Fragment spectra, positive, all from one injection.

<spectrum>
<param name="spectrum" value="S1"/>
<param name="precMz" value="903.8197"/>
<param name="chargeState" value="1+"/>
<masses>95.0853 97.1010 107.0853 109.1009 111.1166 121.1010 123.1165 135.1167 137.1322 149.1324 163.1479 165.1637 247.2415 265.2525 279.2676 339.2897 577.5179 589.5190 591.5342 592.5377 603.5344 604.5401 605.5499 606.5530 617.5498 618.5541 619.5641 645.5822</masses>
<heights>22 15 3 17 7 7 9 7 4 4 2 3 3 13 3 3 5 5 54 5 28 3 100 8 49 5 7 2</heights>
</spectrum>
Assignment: Tentative composition C57H108NO6+. Eluted at 21.3 min. Energy setting: 30.

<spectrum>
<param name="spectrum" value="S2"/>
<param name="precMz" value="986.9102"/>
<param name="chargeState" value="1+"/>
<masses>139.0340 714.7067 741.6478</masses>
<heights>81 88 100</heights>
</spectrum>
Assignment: Tentative composition C63H120NO6+. This scan alone may not settle the call. Much of the strong signal is not assigned to this ion. Eluted at 21.3 min. Energy setting: 30.

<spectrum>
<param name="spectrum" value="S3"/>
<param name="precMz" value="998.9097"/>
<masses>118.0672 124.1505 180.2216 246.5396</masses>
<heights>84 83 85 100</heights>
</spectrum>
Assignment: Tentative composition C64H120NO6+. This scan alone may not settle the call. Much of the strong signal is not assigned to this ion. Eluted at 21.3 min. Energy setting: 30.

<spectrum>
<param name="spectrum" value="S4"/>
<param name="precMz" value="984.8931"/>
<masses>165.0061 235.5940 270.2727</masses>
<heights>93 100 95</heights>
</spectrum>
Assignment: Tentative composition C63H118NO6+. This scan alone may not settle the call. Much of the strong signal is not assigned to this ion. Eluted at 21.3 min. Energy setting: 30.

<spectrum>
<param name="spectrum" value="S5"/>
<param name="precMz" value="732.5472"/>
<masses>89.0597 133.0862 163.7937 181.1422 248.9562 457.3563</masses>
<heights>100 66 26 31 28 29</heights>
<assignment>"C4H9O2+" "C6H13O3+" "" "" "" ""</assignment>
</spectrum>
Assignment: Tentative composition C36H78NO13+. Eluted at 21.3 min. Energy setting: 30.
Chance of each structure for C36H74O13 [M+NH4]+: 22% CCCCCCCCCCCCOCCOCCOCCOCCOCCOCCOCCOCCOCCOCCOCCOCCO; 78% other

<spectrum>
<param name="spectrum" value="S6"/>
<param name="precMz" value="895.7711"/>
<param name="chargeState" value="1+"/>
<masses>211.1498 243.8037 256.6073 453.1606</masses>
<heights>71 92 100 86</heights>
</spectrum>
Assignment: Ion formula C56H104NaO6+; adduct and structure open. This scan alone may not settle the call. Much of the strong signal is not assigned to this ion. Eluted at 21.3 min. Energy setting: 30.

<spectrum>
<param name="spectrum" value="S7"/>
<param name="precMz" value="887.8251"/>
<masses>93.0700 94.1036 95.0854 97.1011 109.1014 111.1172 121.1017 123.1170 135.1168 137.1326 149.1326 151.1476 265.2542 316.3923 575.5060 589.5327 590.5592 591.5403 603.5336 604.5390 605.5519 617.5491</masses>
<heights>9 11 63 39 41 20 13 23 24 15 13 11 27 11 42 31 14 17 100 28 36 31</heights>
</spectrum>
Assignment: Tentative composition C57H108NO5+. Eluted at 21.3 min. Energy setting: 30.

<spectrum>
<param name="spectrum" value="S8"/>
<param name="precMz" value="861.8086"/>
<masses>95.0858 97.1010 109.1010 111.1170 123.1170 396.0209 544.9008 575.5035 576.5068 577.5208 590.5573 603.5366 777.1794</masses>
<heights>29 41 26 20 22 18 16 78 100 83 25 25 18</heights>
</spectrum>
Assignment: Tentative composition C55H106NO5+. The selected precursor is its M+1 isotope peak. Eluted at 21.3 min. Energy setting: 30.

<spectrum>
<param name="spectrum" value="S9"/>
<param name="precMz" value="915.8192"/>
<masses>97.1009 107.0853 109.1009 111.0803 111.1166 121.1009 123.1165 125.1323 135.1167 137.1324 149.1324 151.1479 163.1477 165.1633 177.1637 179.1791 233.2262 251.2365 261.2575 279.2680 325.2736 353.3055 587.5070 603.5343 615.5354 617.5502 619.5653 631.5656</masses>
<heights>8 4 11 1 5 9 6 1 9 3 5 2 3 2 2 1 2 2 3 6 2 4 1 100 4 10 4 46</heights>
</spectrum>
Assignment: Tentative composition C58H108NO6+. Eluted at 21.3 min. Energy setting: 30.

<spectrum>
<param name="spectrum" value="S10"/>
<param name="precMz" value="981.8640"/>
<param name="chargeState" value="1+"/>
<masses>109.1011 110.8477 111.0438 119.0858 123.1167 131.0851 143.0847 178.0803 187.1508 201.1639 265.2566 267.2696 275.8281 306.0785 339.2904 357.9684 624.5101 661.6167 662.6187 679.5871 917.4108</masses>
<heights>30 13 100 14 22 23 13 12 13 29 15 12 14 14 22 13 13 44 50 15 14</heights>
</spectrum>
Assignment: Tentative composition C63H114NO6+. The selected precursor is its M+1 isotope peak. Eluted at 21.3 min. Energy setting: 30.

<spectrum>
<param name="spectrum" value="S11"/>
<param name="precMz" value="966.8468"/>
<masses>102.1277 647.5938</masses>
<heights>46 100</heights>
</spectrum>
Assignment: Tentative composition C62H112NO6+. This scan alone may not settle the call. Eluted at 21.4 min. Energy setting: 30.

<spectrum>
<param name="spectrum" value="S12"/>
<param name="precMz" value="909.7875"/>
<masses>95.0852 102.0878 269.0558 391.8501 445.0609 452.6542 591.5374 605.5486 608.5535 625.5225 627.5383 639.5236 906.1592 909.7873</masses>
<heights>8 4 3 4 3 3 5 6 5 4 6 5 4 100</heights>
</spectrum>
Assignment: Tentative composition C57H106NaO6+. This scan alone may not settle the call. Eluted at 21.4 min. Energy setting: 30.

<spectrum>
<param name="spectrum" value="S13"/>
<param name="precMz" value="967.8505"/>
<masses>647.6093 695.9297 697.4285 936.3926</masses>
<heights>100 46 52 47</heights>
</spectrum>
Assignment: Tentative composition C62H112NO6+. The selected precursor is its M+1 isotope peak. Eluted at 21.4 min. Energy setting: 30.

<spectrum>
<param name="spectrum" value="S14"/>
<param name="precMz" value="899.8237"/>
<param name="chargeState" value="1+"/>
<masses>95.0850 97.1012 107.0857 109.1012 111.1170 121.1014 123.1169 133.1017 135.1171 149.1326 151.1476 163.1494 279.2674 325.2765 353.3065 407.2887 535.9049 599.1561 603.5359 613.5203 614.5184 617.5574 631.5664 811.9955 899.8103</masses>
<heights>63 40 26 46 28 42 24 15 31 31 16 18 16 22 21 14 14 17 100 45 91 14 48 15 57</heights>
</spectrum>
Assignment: Fragments with one fitting formula: 151.1476 C11H19+, 149.1326 C11H17+, 123.1169 C9H15+, 121.1014 C9H13+, 111.1170 C8H15+, 109.1012 C8H13+, 107.0857 C8H11+, 97.1012 C7H13+, 95.0850 C7H11+. Formula: undetermined. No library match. Eluted at 21.4 min. Energy setting: 30.

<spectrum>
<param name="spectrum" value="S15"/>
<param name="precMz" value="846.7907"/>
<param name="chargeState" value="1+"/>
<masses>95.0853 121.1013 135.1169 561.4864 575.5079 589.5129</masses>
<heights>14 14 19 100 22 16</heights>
<assignment>"C7H11+" "C9H13+" "C10H15+" "C36H65O4+" "" ""</assignment>
</spectrum>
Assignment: Tentative composition C54H104NO5+. This ion alone may not settle the call. Eluted at 21.4 min. Energy setting: 30.

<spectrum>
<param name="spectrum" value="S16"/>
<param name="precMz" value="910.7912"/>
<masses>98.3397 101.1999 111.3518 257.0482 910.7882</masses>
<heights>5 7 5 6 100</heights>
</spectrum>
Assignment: Tentative composition C57H106NaO6+. The selected precursor is its M+1 isotope peak. Eluted at 21.4 min. Energy setting: 30.

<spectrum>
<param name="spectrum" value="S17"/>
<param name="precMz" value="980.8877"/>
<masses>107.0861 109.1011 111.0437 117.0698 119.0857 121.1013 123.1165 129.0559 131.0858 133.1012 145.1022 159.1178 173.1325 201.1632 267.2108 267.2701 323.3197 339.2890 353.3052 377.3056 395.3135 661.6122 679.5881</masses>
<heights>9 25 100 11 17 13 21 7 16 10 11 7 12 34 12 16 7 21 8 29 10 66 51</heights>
<assignment>"C8H11+" "C8H13+" "C6H7O2+" "C9H9+" "C9H11+" "C9H13+" "C9H15+" "" "C10H11+" "C10H13+" "" "" "C13H17+" "C15H21+" "C20H27+" "" "" "C21H39O3+" "C22H41O3+" "" "" "C43H81O4+" ""</assignment>
</spectrum>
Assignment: Tentatively CCCCCCCCCCCCCCCCCC(=O)OCC(O)C1OCC(OC(=O)CCCCCCCCCCCCCCCCC)C1OC(=O)CCCCCCCCCCCCCCCCC or a related isomer (C60H114O8, [M+NH4]+). Likely class: Carboxylic acids and derivatives. This scan alone may not settle the call. The spectrum may be mixed. Eluted at 21.4 min. Energy setting: 30.
Chance of each structure for C60H114O8 [M+NH4]+: 30% Sorbitan tristearate, CCCCCCCCCCCCCCCCCC(=O)OCC(OC(=O)CCCCCCCCCCCCCCCCC)C1OCC(O)C1OC(=O)CCCCCCCCCCCCCCCCC; 5% CCCCCCCCCCCCCCCCCC(=O)OC(CO)C1OCC(OC(=O)CCCCCCCCCCCCCCCCC)C1OC(=O)CCCCCCCCCCCCCCCCC; 3% CCCCCCCCCCCCCCCCCC(=O)OCC(O)C1OCC(OC(=O)CCCCCCCCCCCCCCCCC)C1OC(=O)CCCCCCCCCCCCCCCCC; 3% CCCCCCCCCCCCCCCCCC(=O)OCC(OC(=O)CCCCCCCCCCCCCCCCC)C1OCC(OC(=O)CCCCCCCCCCCCCCCCC)C1O; 59% other

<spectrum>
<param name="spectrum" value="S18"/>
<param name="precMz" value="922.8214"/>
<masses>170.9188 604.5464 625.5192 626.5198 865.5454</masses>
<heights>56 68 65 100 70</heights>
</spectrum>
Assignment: Tentative composition C58H109NNaO5+. This ion alone may not settle the call. The spectrum may be mixed. Eluted at 21.4 min. Energy setting: 30.

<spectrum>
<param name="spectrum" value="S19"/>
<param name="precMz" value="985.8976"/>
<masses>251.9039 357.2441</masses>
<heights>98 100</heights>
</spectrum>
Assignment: Tentative composition C63H118NO6+. The selected precursor is its M+1 isotope peak. Eluted at 21.4 min. Energy setting: 30.

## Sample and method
Source: Caenorhabditis elegans
Acquired on: Thermo Orbitrap ID-X Tribrid
Material: whole worms (day 1 adults)
Method: positive mode lipidomics, C18
Genotype: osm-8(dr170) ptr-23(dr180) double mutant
Time: day 1 adult
Medium: NGM plates with OP50, 51 mM NaCl
Run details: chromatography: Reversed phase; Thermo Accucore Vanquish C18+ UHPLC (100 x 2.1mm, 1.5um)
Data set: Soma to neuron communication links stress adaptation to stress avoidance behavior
